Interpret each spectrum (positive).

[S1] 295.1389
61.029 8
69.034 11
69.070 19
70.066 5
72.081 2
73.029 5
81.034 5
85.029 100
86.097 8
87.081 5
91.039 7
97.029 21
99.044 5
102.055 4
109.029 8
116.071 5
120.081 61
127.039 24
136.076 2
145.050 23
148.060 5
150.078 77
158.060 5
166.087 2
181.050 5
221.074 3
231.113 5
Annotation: Small ions: 120.081 C8H10N+, 116.071 C5H10NO2+, 91.039 C3H7O3+, 86.097 C5H12N+, 85.029 C4H5O2+, 81.034 C5H5O+, 69.070 C5H9+, 69.034 C4H5O+, 61.029 C2H5O2+. Retention time: 90 s.

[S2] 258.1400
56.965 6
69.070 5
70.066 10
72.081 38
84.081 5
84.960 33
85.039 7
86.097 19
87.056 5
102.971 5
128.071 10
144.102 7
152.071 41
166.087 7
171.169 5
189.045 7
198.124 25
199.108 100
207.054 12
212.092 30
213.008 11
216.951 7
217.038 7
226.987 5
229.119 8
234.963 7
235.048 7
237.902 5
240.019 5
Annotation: Small ions: 87.056 C3H7N2O+, 85.039 C3H5N2O+. Retention time: 80 s.

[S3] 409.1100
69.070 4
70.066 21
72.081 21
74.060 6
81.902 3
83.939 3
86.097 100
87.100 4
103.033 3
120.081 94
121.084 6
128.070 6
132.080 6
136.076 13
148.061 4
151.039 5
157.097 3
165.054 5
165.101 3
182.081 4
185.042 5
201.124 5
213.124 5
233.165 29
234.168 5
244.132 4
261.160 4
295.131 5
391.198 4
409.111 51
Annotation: Small ions: 132.080 C9H10N+, 120.081 C8H10N+, 86.097 C5H12N+, 74.060 C3H8NO+, 72.081 C4H10N+, 70.066 C4H8N+. Retention time: 100 s.

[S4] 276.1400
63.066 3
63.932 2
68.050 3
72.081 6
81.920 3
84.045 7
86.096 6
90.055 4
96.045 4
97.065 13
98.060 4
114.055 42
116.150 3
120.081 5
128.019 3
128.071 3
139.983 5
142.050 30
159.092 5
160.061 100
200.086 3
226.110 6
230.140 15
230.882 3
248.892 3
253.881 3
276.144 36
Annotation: Small ions: 86.096 C5H12N+, 84.045 C4H6NO+, 72.081 C4H10N+. Retention time: 73 s.

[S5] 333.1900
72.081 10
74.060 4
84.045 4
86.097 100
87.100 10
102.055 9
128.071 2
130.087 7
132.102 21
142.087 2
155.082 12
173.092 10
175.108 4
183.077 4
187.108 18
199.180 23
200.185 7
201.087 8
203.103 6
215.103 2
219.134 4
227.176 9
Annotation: Small ions: 173.092 C7H13N2O3+, 130.087 C6H12NO2+, 102.055 C4H8NO2+, 86.097 C5H12N+, 72.081 C4H10N+. Retention time: 63 s.

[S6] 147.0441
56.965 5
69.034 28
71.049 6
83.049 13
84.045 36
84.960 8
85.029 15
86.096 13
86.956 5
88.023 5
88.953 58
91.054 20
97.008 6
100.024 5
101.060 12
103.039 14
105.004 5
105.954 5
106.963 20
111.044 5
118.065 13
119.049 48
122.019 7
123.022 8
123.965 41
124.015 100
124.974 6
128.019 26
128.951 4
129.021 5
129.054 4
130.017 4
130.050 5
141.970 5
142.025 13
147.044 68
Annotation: Losses from the precursor: CO to 119.049. Small ions: 91.054 C7H7+, 84.045 C4H6NO+, 71.049 C4H7O+, 69.034 C4H5O+. Retention time: 75 s.

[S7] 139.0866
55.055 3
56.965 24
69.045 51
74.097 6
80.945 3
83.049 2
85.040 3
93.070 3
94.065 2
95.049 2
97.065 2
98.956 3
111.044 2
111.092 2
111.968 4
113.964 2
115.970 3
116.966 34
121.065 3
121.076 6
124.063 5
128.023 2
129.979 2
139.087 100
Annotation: C7H11N2O+; most likely C7H10N2O as [M+H]+. No structure assigned. Retention time: 90 s.

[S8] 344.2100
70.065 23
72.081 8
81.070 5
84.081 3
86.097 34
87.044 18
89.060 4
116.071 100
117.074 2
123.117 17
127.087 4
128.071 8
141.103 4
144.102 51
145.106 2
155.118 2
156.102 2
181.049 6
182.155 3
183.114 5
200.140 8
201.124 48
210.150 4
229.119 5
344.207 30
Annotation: Small ions: 123.117 C9H15+, 116.071 C5H10NO2+, 87.044 C4H7O2+, 86.097 C5H12N+, 81.070 C6H9+, 72.081 C4H10N+, 70.065 C4H8N+. Retention time: 94 s.

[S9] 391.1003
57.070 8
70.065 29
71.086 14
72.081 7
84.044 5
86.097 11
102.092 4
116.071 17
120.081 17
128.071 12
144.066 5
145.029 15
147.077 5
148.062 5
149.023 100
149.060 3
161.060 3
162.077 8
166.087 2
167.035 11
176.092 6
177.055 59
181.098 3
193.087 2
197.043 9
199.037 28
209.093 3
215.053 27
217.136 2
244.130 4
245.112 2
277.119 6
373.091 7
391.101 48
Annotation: Candidate ion formulas, none certain: C13H20N4O8P+ (100% of fragment height). Small ions: 147.077 C5H11N2O3+, 120.081 C8H10N+, 116.071 C5H10NO2+, 86.097 C5H12N+, 72.081 C4H10N+, 71.086 C5H11+, 70.065 C4H8N+, 57.070 C4H9+. Retention time: 98 s.

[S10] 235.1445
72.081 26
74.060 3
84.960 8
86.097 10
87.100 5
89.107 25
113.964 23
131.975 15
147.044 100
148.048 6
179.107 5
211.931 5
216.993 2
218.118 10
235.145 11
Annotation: [M+H]+ of C13H18N2O2; a weak lead is Coumaroyl putrescin, NCCCCNC(=O)C=Cc1ccc(O)cc1 or something close to it. (p = 0.65). Retention time: 44 s.
Structure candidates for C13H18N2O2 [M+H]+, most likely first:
Coumaroyl putrescin, NCCCCNC(=O)C=Cc1ccc(O)cc1 (0.17)
not listed (0.83)
Peak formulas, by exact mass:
235.145 = C13H19N2O2+ (precursor)
218.118 = C13H16NO2+ (NH3 lost)
179.107 = C11H15O2+ (C2H4N2 lost)
147.044 = C9H7O2+ (C4H12N2 lost)
89.107 = C4H13N2+ (C9H6O2 lost)
86.097 = C5H12N+ (C8H7NO2 lost)
72.081 = C4H10N+ (C9H9NO2 lost)

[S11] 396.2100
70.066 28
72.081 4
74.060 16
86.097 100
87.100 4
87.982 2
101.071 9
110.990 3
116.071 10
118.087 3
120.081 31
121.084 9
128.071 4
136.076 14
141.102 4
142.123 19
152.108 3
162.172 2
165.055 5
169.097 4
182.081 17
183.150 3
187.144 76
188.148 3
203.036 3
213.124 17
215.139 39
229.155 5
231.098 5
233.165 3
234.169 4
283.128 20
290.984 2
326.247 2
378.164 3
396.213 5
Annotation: C19H30N3O6+; most likely C19H29N3O6 as [M+H]+. No structure assigned. (p = 0.95). Retention time: 100 s.
Structure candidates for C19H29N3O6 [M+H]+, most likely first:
Thr-Leu-Tyr, CC(C)CC(NC(=O)C(N)C(C)O)C(=O)NC(Cc1ccc(O)cc1)C(=O)O (0.27)
Thr-Ile-Tyr, CCC(C)C(NC(=O)C(N)C(C)O)C(=O)NC(Cc1ccc(O)cc1)C(=O)O (0.11)
not listed (0.62)
Peak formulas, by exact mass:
396.213 = C19H30N3O6+ (precursor)
283.128 = C13H19N2O5+ (C6H11NO lost)
231.098 = C9H15N2O5+ (C10H15NO lost)
229.155 = C11H21N2O3+ (C8H9NO3 lost)
215.139 = C10H19N2O3+ (C9H11NO3 lost)
213.124 = C10H17N2O3+ (C9H13NO3 lost)
187.144 = C9H19N2O2+
182.081 = C9H12NO3+
169.097 = C8H13N2O2+
165.055 = C9H9O3+
142.123 = C8H16NO+
141.102 = C7H13N2O+
136.076 = C8H10NO+
120.081 = C8H10N+
116.071 = C5H10NO2+
101.071 = C4H9N2O+
86.097 = C5H12N+
74.060 = C3H8NO+
70.066 = C4H8N+

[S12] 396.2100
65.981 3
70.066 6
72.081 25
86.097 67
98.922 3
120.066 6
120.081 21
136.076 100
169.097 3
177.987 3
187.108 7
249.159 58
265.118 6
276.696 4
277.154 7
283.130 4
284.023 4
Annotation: [M+H]+ of C19H29N3O6; a weak lead is Leu-Tyr-Thr, CC(C)CC(N)C(=O)NC(Cc1ccc(O)cc1)C(=O)NC(C(=O)O)C(C)O or something close to it. (p = 0.52). Retention time: 79 s.
Peak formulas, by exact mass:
283.130 = C13H19N2O5+ (C6H11NO lost)
277.154 = C15H21N2O3+ (C4H9NO3 lost)
265.118 = C13H17N2O4+ (C6H13NO2 lost)
249.159 = C14H21N2O2+ (C5H9NO4 lost)
187.108 = C8H15N2O3+
136.076 = C8H10NO+
120.081 = C8H10N+
120.066 = C4H10NO3+
86.097 = C5H12N+
72.081 = C4H10N+
70.066 = C4H8N+

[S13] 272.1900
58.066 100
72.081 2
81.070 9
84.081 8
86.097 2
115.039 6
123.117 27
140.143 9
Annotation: Small ions: 140.143 C9H18N+, 123.117 C9H15+, 84.081 C5H10N+, 81.070 C6H9+, 58.066 C3H8N+. Retention time: 101 s.

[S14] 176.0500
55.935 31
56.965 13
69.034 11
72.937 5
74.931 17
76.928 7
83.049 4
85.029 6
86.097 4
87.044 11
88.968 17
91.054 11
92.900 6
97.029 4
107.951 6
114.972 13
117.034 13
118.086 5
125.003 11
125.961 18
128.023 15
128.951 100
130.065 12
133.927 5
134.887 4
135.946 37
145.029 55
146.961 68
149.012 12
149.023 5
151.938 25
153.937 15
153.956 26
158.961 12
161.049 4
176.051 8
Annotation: Probably not a sample metabolite as such: iron adduct ion, FeC6H16O2+. Possibly formed in the source. (p = 0.97). Retention time: 91 s.

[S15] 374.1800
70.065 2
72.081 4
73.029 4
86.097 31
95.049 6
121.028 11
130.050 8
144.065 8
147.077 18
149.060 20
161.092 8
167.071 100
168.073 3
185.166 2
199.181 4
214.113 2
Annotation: Tentative composition C17H28NO8+. (p = 0.61). Retention time: 79 s.
Peak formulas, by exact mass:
167.071 = C9H11O3+
149.060 = C9H9O2+
121.028 = C7H5O2+
95.049 = C6H7O+

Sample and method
Source given for the study: environmental samples
Mass spectrometer: Q Exactive
Study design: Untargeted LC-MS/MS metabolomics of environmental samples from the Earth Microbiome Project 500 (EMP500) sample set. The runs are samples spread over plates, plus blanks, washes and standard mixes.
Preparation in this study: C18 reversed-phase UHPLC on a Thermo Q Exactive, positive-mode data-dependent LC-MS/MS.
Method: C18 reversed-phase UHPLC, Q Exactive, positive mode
Study: EMP 500 Metabolomics
Keywords: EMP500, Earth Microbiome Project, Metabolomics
